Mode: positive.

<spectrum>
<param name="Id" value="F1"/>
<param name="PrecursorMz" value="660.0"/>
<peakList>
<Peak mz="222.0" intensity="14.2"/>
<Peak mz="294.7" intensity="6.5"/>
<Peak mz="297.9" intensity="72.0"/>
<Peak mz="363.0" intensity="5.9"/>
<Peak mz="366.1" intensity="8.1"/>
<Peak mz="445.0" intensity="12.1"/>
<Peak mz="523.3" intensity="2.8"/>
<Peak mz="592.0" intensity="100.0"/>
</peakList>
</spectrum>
Likely inorganic or metal-containing ion. Elutes at 653 s.

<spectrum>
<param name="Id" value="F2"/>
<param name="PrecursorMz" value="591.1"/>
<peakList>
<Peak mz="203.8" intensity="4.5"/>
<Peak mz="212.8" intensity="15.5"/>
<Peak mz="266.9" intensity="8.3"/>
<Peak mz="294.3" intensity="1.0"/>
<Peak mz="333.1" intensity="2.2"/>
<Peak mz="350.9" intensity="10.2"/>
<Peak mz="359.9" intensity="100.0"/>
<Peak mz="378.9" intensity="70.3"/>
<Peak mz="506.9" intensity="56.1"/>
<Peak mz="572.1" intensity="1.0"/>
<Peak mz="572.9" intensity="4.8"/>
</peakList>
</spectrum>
Likely inorganic or metal-containing ion. Elutes at 661 s.

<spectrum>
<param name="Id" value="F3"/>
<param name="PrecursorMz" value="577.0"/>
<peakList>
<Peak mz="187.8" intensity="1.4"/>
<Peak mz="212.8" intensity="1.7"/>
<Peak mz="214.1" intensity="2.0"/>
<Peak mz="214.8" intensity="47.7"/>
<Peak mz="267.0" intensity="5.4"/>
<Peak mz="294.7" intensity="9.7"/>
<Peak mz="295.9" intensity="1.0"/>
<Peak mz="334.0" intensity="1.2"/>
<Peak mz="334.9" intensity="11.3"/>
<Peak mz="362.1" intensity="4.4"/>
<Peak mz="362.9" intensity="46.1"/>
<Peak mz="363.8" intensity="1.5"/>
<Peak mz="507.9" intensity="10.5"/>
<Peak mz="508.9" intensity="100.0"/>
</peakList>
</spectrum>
Likely inorganic or metal-containing ion. Elutes at 671 s.

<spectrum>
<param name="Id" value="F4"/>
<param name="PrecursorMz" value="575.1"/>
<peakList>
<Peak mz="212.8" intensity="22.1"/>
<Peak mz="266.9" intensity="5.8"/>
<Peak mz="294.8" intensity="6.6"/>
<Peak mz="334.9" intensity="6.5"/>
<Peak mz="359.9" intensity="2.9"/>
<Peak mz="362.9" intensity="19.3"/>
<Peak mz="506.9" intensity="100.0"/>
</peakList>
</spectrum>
Likely inorganic or metal-containing ion. Elutes at 677 s.

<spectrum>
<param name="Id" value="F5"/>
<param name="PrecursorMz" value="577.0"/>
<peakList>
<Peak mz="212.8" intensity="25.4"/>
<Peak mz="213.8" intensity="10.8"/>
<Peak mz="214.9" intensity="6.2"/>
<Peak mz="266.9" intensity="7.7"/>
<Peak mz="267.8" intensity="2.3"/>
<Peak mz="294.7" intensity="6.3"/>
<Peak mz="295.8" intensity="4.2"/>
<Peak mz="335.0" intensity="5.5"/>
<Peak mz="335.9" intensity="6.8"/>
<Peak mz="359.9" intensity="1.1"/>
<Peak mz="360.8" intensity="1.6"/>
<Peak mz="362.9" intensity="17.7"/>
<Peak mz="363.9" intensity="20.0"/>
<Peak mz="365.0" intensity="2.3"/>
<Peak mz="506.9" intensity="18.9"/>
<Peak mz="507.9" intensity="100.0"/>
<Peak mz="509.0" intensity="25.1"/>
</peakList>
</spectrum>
Likely inorganic or metal-containing ion. Elutes at 686 s.

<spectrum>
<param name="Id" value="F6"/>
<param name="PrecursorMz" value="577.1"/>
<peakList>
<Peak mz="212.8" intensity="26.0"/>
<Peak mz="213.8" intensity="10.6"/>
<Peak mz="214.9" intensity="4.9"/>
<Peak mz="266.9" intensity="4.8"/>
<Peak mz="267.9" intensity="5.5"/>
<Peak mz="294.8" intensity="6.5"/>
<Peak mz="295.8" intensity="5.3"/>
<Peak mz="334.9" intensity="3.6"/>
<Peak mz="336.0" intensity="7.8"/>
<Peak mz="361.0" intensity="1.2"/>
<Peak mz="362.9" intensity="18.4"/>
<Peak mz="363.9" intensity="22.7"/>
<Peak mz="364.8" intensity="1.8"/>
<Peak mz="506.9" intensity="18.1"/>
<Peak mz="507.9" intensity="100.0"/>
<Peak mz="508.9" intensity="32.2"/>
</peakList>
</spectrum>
Likely inorganic or metal-containing ion. Elutes at 691 s.

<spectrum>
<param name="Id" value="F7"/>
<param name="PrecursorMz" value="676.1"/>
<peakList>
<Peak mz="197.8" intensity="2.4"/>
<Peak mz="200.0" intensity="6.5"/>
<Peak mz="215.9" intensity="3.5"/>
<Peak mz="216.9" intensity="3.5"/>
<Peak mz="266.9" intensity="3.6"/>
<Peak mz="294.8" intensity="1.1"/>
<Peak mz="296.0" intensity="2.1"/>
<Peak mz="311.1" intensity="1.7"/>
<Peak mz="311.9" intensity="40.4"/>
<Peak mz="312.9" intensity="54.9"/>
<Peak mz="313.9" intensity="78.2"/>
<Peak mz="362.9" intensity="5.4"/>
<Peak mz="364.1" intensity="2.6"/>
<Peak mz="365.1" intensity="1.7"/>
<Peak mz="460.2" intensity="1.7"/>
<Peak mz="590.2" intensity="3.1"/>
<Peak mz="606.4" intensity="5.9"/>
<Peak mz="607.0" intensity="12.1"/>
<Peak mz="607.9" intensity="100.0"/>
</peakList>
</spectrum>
Likely inorganic or metal-containing ion. Elutes at 701 s.

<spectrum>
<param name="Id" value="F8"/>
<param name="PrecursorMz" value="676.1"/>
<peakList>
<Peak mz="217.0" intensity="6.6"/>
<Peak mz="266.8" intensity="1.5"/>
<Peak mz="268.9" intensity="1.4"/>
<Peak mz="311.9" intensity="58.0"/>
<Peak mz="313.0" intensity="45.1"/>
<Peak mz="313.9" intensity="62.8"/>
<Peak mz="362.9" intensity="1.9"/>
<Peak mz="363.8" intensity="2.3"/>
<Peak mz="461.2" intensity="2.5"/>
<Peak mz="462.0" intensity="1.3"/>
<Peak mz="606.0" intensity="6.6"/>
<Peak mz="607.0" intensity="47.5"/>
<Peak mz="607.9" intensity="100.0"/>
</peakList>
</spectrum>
Likely inorganic or metal-containing ion. Elutes at 706 s.

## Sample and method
Source: Microcystis aeruginosa
Mass spectrometer: LCQ Classic
Title: Microcystis aeruginosa
